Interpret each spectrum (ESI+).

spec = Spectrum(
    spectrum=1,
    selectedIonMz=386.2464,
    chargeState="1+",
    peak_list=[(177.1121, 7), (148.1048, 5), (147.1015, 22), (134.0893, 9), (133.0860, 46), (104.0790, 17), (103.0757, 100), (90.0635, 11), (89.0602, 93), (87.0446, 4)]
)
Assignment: [M+H]+ of C17H36O9; best candidate, uncertain: COCCOCCOCCOCCOCCOCCOCCOCCO. Class: Organooxygen compounds. What was isolated is the M+1 isotope of that ion. Estimated probability 0.59. Retention time: 2.4 min.

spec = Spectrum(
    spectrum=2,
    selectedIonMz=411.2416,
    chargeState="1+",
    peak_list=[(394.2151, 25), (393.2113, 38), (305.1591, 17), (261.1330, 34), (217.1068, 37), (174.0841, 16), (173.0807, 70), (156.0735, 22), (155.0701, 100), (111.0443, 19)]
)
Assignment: Precursor loses NH3 to 394.2151. Candidate ion formulas, none certain: C20H35N4O3S+ (score 0.39, explains 97%). Retention time: 3.2 min.

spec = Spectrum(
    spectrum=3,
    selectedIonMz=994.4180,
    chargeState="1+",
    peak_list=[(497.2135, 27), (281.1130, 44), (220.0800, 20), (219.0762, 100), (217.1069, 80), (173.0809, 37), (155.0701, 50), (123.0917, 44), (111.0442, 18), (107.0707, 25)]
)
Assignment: No annotation. Retention time: 4.0 min.

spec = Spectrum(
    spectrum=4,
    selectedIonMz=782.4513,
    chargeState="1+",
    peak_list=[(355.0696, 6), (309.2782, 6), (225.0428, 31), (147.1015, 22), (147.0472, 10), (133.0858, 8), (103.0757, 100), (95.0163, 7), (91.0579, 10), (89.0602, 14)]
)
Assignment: Small ions: 89.0602 C4H9O2+. Retention time: 8.6 min.

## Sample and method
Organism: Homo sapiens
Mass spectrometer: Q Exactive
Study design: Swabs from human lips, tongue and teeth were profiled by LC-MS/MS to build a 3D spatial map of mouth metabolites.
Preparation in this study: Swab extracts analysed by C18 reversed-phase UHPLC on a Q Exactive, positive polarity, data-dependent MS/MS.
Method: C18 RP-UHPLC, Q Exactive, positive mode
Material: mouth swab
Study: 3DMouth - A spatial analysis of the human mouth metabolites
Tags: Human, Swab, Mouth, Teeth
MassIVE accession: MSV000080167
